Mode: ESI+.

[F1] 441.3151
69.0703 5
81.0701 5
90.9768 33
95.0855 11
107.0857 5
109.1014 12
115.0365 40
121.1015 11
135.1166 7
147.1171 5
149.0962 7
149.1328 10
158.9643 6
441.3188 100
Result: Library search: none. No confident formula. Small ions: 149.1328 C11H17+, 149.0962 C10H13O+, 147.1171 C11H15+, 135.1166 C10H15+, 121.1015 C9H13+, 109.1014 C8H13+, 107.0857 C8H11+, 95.0855 C7H11+, 81.0701 C6H9+, 69.0703 C5H9+. Retention 399 s.
